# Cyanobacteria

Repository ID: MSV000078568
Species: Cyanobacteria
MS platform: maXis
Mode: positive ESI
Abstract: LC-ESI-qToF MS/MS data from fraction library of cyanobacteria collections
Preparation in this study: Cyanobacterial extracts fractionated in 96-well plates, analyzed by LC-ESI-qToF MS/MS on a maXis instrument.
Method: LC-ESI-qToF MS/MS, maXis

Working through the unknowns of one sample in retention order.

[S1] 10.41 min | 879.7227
{"msms": [[200.951, 10], [226.951, 12], [245.132, 8], [268.862, 8], [282.322, 11], [358.284, 8], [374.894, 10], [376.167, 10], [411.808, 9], [451.356, 100], [452.358, 44], [453.356, 15, "C34H45+"], [456.828, 9], [469.368, 37], [578.852, 8], [586.804, 8], [592.831, 8], [879.722, 26, "C58H96NaO4+ precursor"]]}
ID: Ion formula probably C58H96NaO4+. A better scan would help confirm this. Confidence 0.86.

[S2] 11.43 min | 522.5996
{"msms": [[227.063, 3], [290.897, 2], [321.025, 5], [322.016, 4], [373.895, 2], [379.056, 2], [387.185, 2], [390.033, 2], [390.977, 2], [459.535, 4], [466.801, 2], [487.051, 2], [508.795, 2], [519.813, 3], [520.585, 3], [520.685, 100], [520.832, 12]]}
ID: Ion formula probably C36H76N+. A better scan would help confirm this.

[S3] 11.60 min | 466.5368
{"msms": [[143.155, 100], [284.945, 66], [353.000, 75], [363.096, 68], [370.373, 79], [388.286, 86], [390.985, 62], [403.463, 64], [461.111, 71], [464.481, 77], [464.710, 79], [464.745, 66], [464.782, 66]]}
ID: Ion formula probably C32H68N+. A better scan would help confirm this.

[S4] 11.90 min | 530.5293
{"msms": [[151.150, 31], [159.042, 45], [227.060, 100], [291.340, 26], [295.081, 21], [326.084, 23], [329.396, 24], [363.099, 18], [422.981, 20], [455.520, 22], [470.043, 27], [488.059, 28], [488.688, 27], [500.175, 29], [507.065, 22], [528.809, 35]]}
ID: Ion formula probably C34H69NNaO+. Another ion of the same compound would help confirm this. Much of the strong signal is not assigned to this ion.

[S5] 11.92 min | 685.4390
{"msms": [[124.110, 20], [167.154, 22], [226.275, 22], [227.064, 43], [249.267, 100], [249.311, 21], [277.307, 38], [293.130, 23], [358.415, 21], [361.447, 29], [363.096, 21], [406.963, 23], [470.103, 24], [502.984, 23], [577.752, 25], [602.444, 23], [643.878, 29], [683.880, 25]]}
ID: Ion formula probably C42H63NaO4P+. Another ion of the same compound would help confirm this.

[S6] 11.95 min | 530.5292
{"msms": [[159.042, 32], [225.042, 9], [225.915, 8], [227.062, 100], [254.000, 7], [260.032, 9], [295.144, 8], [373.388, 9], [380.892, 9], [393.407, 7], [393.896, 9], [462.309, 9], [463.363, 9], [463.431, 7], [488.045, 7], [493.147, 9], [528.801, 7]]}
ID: Ion formula probably C34H69NNaO+. Another ion of the same compound would help confirm this.

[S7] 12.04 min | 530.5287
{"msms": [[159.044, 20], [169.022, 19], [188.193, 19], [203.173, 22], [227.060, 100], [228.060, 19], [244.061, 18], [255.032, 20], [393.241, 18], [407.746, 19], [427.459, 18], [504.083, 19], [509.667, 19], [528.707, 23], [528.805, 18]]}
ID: Ion formula probably C34H69NNaO+. Another ion of the same compound would help confirm this.

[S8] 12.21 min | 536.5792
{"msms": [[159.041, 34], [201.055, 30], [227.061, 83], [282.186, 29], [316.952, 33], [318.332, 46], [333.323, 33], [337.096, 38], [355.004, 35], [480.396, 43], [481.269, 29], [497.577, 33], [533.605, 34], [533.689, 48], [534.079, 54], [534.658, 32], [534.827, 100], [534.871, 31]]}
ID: Ion formula probably C36H74NO+. A better scan would help confirm this.
